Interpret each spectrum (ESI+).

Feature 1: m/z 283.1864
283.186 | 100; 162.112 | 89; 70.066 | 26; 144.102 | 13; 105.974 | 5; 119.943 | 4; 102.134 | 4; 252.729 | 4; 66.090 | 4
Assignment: Likely Bis-tris propane, OCC(CO)(CO)NCCCNC(CO)(CO)CO (C11H26N2O6, [M+H]+). Likely class: Organonitrogen compounds. Estimated probability 0.72. It comes off at 2.6 min.
Assigned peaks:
- m/z 283.186 C11H27N2O6+ (precursor)
- m/z 162.112 C7H16NO3+ (*CCCNC(CO)(CO)CO)
- m/z 144.102 C7H14NO2+ (loss of C4H13NO4)
- m/z 70.066 C4H8N+
Candidates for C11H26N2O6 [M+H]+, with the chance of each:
- Bis-tris propane, OCC(CO)(CO)NCCCNC(CO)(CO)CO, p=72%
- not listed, p=28%

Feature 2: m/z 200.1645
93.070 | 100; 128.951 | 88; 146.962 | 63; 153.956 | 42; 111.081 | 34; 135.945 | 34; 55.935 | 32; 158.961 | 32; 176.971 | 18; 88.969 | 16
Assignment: Likely formula C11H21NO2 ([M+H]+, ion C11H22NO2+). Much of the strong signal is not assigned to this ion. It comes off at 2.6 min.

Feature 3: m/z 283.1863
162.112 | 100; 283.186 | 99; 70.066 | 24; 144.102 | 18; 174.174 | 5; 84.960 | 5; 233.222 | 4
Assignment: Likely Bis-tris propane, OCC(CO)(CO)NCCCNC(CO)(CO)CO (C11H26N2O6, [M+H]+). Likely class: Organonitrogen compounds. Estimated probability 0.73. It comes off at 2.6 min.
Assigned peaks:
- m/z 283.186 C11H27N2O6+ (precursor)
- m/z 162.112 C7H16NO3+ (*CCCNC(CO)(CO)CO)
- m/z 144.102 C7H14NO2+ (loss of C4H13NO4)
- m/z 70.066 C4H8N+
Candidates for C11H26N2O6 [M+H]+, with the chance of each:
- Bis-tris propane, OCC(CO)(CO)NCCCNC(CO)(CO)CO, p=73%
- not listed, p=27%

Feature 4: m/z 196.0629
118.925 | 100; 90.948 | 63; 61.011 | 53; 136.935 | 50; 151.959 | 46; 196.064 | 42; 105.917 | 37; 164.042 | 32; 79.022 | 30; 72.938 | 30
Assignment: Tentative composition C6H14NO4S+. This spectrum alone may not be enough to confirm it. Much of the strong signal is not assigned to this ion. It comes off at 2.6 min.

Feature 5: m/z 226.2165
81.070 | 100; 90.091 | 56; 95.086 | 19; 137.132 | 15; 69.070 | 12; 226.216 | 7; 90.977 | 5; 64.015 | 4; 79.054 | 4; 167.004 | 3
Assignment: Likely formula C14H27NO ([M+H]+, ion C14H28NO+). Estimated probability 0.73. It comes off at 2.6 min.
Assigned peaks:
- m/z 226.216 C14H28NO+ (precursor)
- m/z 137.132 C10H17+ (loss of C4H11NO)
- m/z 95.086 C7H11+ (loss of C7H17NO)
- m/z 90.091 C4H12NO+ (loss of C10H16)
- m/z 81.070 C6H9+ (loss of C8H19NO)
- m/z 79.054 C6H7+ (loss of C8H21NO)
- m/z 69.070 C5H9+ (loss of C9H19NO)
Candidates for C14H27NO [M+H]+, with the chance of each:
- CC(C)=CCCC(C)=CCNC(C)(C)CO, p=10%
- 4-[[(2E)-3,7-dimethylocta-2,6-dienyl]amino]butan-2-ol, CC(C)=CCCC(C)=CCNCCC(C)O, p=4%
- N-(3,7-dimethylocta-2,6-dienoxy)-N-ethylethanamine, CCN(CC)OCC=C(C)CCC=C(C)C, p=4%
- not listed, p=82%

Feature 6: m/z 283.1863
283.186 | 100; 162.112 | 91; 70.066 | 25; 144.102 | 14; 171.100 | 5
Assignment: Likely Bis-tris propane, OCC(CO)(CO)NCCCNC(CO)(CO)CO (C11H26N2O6, [M+H]+). Likely class: Organonitrogen compounds. Estimated probability 0.73. It comes off at 2.6 min.
Assigned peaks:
- m/z 283.186 C11H27N2O6+ (precursor)
- m/z 162.112 C7H16NO3+ (*CCCNC(CO)(CO)CO)
- m/z 144.102 C7H14NO2+ (loss of C4H13NO4)
- m/z 70.066 C4H8N+
Candidates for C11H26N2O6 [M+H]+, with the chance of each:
- Bis-tris propane, OCC(CO)(CO)NCCCNC(CO)(CO)CO, p=73%
- not listed, p=27%

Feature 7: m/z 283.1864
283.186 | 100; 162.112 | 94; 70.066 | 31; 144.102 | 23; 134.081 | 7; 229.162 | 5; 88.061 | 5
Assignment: Likely Bis-tris propane, OCC(CO)(CO)NCCCNC(CO)(CO)CO (C11H26N2O6, [M+H]+). Likely class: Organonitrogen compounds. Estimated probability 0.72. It comes off at 2.7 min.
Assigned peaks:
- m/z 283.186 C11H27N2O6+ (precursor)
- m/z 162.112 C7H16NO3+ (*CCCNC(CO)(CO)CO)
- m/z 144.102 C7H14NO2+ (loss of C4H13NO4)
- m/z 134.081 C5H12NO3+ (*CNC(CO)(CO)CO)
- m/z 70.066 C4H8N+
Candidates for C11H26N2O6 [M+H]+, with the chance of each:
- Bis-tris propane, OCC(CO)(CO)NCCCNC(CO)(CO)CO, p=72%
- not listed, p=28%

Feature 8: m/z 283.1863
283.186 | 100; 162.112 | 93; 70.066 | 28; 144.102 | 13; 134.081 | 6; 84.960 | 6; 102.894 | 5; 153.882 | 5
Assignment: Likely Bis-tris propane, OCC(CO)(CO)NCCCNC(CO)(CO)CO (C11H26N2O6, [M+H]+). Likely class: Organonitrogen compounds. Estimated probability 0.72. It comes off at 2.7 min.
Assigned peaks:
- m/z 283.186 C11H27N2O6+ (precursor)
- m/z 162.112 C7H16NO3+ (*CCCNC(CO)(CO)CO)
- m/z 144.102 C7H14NO2+ (loss of C4H13NO4)
- m/z 134.081 C5H12NO3+ (*CNC(CO)(CO)CO)
- m/z 70.066 C4H8N+
Candidates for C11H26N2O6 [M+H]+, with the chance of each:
- Bis-tris propane, OCC(CO)(CO)NCCCNC(CO)(CO)CO, p=72%
- not listed, p=28%

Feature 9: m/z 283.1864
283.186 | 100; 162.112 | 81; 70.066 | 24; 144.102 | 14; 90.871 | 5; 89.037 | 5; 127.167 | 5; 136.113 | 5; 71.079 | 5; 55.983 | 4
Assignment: Likely Bis-tris propane, OCC(CO)(CO)NCCCNC(CO)(CO)CO (C11H26N2O6, [M+H]+). Likely class: Organonitrogen compounds. Estimated probability 0.72. It comes off at 2.8 min.
Assigned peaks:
- m/z 283.186 C11H27N2O6+ (precursor)
- m/z 162.112 C7H16NO3+ (*CCCNC(CO)(CO)CO)
- m/z 144.102 C7H14NO2+ (loss of C4H13NO4)
- m/z 136.113 C9H14N+ (loss of C2H13NO6)
- m/z 70.066 C4H8N+
Candidates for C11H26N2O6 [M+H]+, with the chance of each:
- Bis-tris propane, OCC(CO)(CO)NCCCNC(CO)(CO)CO, p=72%
- not listed, p=28%

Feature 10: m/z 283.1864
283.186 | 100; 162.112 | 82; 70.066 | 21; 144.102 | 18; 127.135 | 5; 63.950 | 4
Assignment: Likely Bis-tris propane, OCC(CO)(CO)NCCCNC(CO)(CO)CO (C11H26N2O6, [M+H]+). Likely class: Organonitrogen compounds. Estimated probability 0.73. It comes off at 2.8 min.
Assigned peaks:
- m/z 283.186 C11H27N2O6+ (precursor)
- m/z 162.112 C7H16NO3+ (*CCCNC(CO)(CO)CO)
- m/z 144.102 C7H14NO2+ (loss of C4H13NO4)
- m/z 70.066 C4H8N+
Candidates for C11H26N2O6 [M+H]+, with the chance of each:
- Bis-tris propane, OCC(CO)(CO)NCCCNC(CO)(CO)CO, p=73%
- not listed, p=27%

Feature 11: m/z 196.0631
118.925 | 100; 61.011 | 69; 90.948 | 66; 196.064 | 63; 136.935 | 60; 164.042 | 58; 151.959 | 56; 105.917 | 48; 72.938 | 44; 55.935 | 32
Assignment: Tentative composition C6H14NO4S+. This spectrum alone may not be enough to confirm it. Much of the strong signal is not assigned to this ion. It comes off at 2.8 min.

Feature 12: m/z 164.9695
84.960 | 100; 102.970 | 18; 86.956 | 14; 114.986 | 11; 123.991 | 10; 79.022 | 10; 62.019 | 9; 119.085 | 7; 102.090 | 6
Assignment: Reads as inorganic or metal-containing ion. Estimated probability 0.80. It comes off at 2.8 min.

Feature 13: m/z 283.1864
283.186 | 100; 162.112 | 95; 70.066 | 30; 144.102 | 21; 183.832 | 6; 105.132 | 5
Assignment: Likely Bis-tris propane, OCC(CO)(CO)NCCCNC(CO)(CO)CO (C11H26N2O6, [M+H]+). Likely class: Organonitrogen compounds. Estimated probability 0.73. It comes off at 2.8 min.
Assigned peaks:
- m/z 283.186 C11H27N2O6+ (precursor)
- m/z 162.112 C7H16NO3+ (*CCCNC(CO)(CO)CO)
- m/z 144.102 C7H14NO2+ (loss of C4H13NO4)
- m/z 70.066 C4H8N+
Candidates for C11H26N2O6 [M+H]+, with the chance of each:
- Bis-tris propane, OCC(CO)(CO)NCCCNC(CO)(CO)CO, p=73%
- not listed, p=27%

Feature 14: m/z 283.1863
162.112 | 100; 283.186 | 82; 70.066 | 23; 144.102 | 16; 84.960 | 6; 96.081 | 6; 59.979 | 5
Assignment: Likely Bis-tris propane, OCC(CO)(CO)NCCCNC(CO)(CO)CO (C11H26N2O6, [M+H]+). Likely class: Organonitrogen compounds. Estimated probability 0.72. It comes off at 2.9 min.
Assigned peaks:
- m/z 283.186 C11H27N2O6+ (precursor)
- m/z 162.112 C7H16NO3+ (*CCCNC(CO)(CO)CO)
- m/z 144.102 C7H14NO2+ (loss of C4H13NO4)
- m/z 96.081 C6H10N+ (loss of C5H17NO6)
- m/z 70.066 C4H8N+
Candidates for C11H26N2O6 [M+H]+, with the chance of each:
- Bis-tris propane, OCC(CO)(CO)NCCCNC(CO)(CO)CO, p=72%
- not listed, p=28%

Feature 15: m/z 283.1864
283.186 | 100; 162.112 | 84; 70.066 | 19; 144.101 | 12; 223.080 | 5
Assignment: Likely Bis-tris propane, OCC(CO)(CO)NCCCNC(CO)(CO)CO (C11H26N2O6, [M+H]+). Likely class: Organonitrogen compounds. Estimated probability 0.73. It comes off at 2.9 min.
Assigned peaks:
- m/z 283.186 C11H27N2O6+ (precursor)
- m/z 162.112 C7H16NO3+ (*CCCNC(CO)(CO)CO)
- m/z 144.101 C7H14NO2+ (loss of C4H13NO4)
- m/z 70.066 C4H8N+
Candidates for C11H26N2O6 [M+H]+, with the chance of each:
- Bis-tris propane, OCC(CO)(CO)NCCCNC(CO)(CO)CO, p=73%
- not listed, p=27%

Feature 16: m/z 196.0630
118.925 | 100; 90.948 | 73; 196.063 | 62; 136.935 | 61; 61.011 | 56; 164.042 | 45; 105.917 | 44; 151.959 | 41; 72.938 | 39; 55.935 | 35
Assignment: Tentative composition C6H14NO4S+. This spectrum alone may not be enough to confirm it. Much of the strong signal is not assigned to this ion. It comes off at 2.9 min.

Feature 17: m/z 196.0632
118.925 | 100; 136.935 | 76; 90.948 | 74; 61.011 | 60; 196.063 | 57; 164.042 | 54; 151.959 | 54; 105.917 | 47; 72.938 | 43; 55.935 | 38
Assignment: Tentative composition C6H14NO4S+. This spectrum alone may not be enough to confirm it. Much of the strong signal is not assigned to this ion. It comes off at 3.0 min.

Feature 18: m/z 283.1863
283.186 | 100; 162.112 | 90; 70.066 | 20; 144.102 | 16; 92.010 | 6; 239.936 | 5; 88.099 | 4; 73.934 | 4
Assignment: Likely Bis-tris propane, OCC(CO)(CO)NCCCNC(CO)(CO)CO (C11H26N2O6, [M+H]+). Likely class: Organonitrogen compounds. Estimated probability 0.72. It comes off at 3.0 min.
Assigned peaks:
- m/z 283.186 C11H27N2O6+ (precursor)
- m/z 162.112 C7H16NO3+ (*CCCNC(CO)(CO)CO)
- m/z 144.102 C7H14NO2+ (loss of C4H13NO4)
- m/z 70.066 C4H8N+
Candidates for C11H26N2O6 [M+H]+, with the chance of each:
- Bis-tris propane, OCC(CO)(CO)NCCCNC(CO)(CO)CO, p=72%
- not listed, p=28%

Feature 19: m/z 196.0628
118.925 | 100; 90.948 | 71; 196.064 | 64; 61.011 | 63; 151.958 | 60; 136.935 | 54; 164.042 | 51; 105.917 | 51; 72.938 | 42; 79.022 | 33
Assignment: Tentative composition C6H14NO4S+. This spectrum alone may not be enough to confirm it. Much of the strong signal is not assigned to this ion. It comes off at 3.0 min.

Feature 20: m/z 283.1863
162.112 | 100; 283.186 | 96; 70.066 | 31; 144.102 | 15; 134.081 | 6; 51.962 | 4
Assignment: Likely Bis-tris propane, OCC(CO)(CO)NCCCNC(CO)(CO)CO (C11H26N2O6, [M+H]+). Likely class: Organonitrogen compounds. Estimated probability 0.73. It comes off at 3.0 min.
Assigned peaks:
- m/z 283.186 C11H27N2O6+ (precursor)
- m/z 162.112 C7H16NO3+ (*CCCNC(CO)(CO)CO)
- m/z 144.102 C7H14NO2+ (loss of C4H13NO4)
- m/z 134.081 C5H12NO3+ (*CNC(CO)(CO)CO)
- m/z 70.066 C4H8N+
Candidates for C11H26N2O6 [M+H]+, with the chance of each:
- Bis-tris propane, OCC(CO)(CO)NCCCNC(CO)(CO)CO, p=73%
- not listed, p=27%

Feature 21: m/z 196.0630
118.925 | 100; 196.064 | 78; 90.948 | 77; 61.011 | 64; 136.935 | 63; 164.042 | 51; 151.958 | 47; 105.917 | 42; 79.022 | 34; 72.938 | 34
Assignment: Tentative composition C6H14NO4S+. This spectrum alone may not be enough to confirm it. Much of the strong signal is not assigned to this ion. It comes off at 3.1 min.

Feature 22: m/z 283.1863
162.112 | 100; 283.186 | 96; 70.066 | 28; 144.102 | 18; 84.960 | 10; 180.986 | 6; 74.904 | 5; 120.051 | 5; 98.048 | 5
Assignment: Likely Bis-tris propane, OCC(CO)(CO)NCCCNC(CO)(CO)CO (C11H26N2O6, [M+H]+). Likely class: Organonitrogen compounds. Estimated probability 0.72. It comes off at 3.1 min.
Assigned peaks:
- m/z 283.186 C11H27N2O6+ (precursor)
- m/z 162.112 C7H16NO3+ (*CCCNC(CO)(CO)CO)
- m/z 144.102 C7H14NO2+ (loss of C4H13NO4)
- m/z 70.066 C4H8N+
Candidates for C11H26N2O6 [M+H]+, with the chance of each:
- Bis-tris propane, OCC(CO)(CO)NCCCNC(CO)(CO)CO, p=72%
- not listed, p=28%

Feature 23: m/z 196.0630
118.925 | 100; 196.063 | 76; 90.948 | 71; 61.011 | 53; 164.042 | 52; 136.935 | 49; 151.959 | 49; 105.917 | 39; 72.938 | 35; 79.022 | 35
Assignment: Tentative composition C6H14NO4S+. This spectrum alone may not be enough to confirm it. Much of the strong signal is not assigned to this ion. It comes off at 3.1 min.

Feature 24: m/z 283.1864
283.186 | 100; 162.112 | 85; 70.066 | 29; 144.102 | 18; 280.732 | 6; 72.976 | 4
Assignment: Likely Bis-tris propane, OCC(CO)(CO)NCCCNC(CO)(CO)CO (C11H26N2O6, [M+H]+). Likely class: Organonitrogen compounds. Estimated probability 0.73. It comes off at 3.2 min.
Assigned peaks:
- m/z 283.186 C11H27N2O6+ (precursor)
- m/z 162.112 C7H16NO3+ (*CCCNC(CO)(CO)CO)
- m/z 144.102 C7H14NO2+ (loss of C4H13NO4)
- m/z 70.066 C4H8N+
Candidates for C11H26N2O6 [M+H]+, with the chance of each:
- Bis-tris propane, OCC(CO)(CO)NCCCNC(CO)(CO)CO, p=73%
- not listed, p=27%

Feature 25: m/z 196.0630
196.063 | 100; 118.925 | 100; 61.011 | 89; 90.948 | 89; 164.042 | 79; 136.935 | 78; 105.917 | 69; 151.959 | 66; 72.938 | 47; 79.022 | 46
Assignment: Tentative composition C6H14NO4S+. This spectrum alone may not be enough to confirm it. Much of the strong signal is not assigned to this ion. It comes off at 3.2 min.

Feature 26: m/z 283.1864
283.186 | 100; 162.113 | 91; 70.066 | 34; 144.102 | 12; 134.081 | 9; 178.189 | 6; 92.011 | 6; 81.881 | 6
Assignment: Likely Bis-tris propane, OCC(CO)(CO)NCCCNC(CO)(CO)CO (C11H26N2O6, [M+H]+). Likely class: Organonitrogen compounds. Estimated probability 0.72. It comes off at 3.2 min.
Assigned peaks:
- m/z 283.186 C11H27N2O6+ (precursor)
- m/z 162.113 C7H16NO3+ (*CCCNC(CO)(CO)CO)
- m/z 144.102 C7H14NO2+ (loss of C4H13NO4)
- m/z 134.081 C5H12NO3+ (*CNC(CO)(CO)CO)
- m/z 70.066 C4H8N+
Candidates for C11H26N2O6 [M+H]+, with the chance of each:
- Bis-tris propane, OCC(CO)(CO)NCCCNC(CO)(CO)CO, p=72%
- not listed, p=28%

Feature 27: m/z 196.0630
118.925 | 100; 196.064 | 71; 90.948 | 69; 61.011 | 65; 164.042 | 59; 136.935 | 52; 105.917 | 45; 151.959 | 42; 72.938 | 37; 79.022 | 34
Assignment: Tentative composition C6H14NO4S+. This spectrum alone may not be enough to confirm it. Much of the strong signal is not assigned to this ion. It comes off at 3.2 min.

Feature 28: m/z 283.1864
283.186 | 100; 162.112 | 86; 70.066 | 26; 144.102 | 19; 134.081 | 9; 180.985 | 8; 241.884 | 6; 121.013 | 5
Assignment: Likely Bis-tris propane, OCC(CO)(CO)NCCCNC(CO)(CO)CO (C11H26N2O6, [M+H]+). Likely class: Organonitrogen compounds. Estimated probability 0.72. It comes off at 3.2 min.
Assigned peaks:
- m/z 283.186 C11H27N2O6+ (precursor)
- m/z 162.112 C7H16NO3+ (*CCCNC(CO)(CO)CO)
- m/z 144.102 C7H14NO2+ (loss of C4H13NO4)
- m/z 134.081 C5H12NO3+ (*CNC(CO)(CO)CO)
- m/z 121.013 C3H5O5+ (loss of C8H22N2O)
- m/z 70.066 C4H8N+
Candidates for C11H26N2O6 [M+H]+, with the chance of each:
- Bis-tris propane, OCC(CO)(CO)NCCCNC(CO)(CO)CO, p=72%
- not listed, p=28%

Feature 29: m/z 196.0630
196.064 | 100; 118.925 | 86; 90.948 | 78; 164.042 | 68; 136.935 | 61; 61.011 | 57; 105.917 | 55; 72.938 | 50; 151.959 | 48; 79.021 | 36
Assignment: Tentative composition C6H14NO4S+. This spectrum alone may not be enough to confirm it. Much of the strong signal is not assigned to this ion. It comes off at 3.3 min.

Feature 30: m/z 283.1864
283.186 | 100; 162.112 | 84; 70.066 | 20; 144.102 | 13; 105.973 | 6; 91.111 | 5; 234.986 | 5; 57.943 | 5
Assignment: Likely Bis-tris propane, OCC(CO)(CO)NCCCNC(CO)(CO)CO (C11H26N2O6, [M+H]+). Likely class: Organonitrogen compounds. Estimated probability 0.72. It comes off at 3.3 min.
Assigned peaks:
- m/z 283.186 C11H27N2O6+ (precursor)
- m/z 162.112 C7H16NO3+ (*CCCNC(CO)(CO)CO)
- m/z 144.102 C7H14NO2+ (loss of C4H13NO4)
- m/z 70.066 C4H8N+
Candidates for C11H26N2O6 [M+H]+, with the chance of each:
- Bis-tris propane, OCC(CO)(CO)NCCCNC(CO)(CO)CO, p=72%
- not listed, p=28%

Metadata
Acquired on: LTQ Orbitrap
Preparation in this study: Pure compounds analysed by LC-MS/MS on an LTQ Orbitrap in positive ion mode.
Material: pure plant-isolated natural compound
Run type: standard
Method: LTQ Orbitrap, positive mode
Study: MSMS-Chooser-[PF078-Stds-01]
Tags: Natural produtcs, Plant isolated compounds, Pure compounds
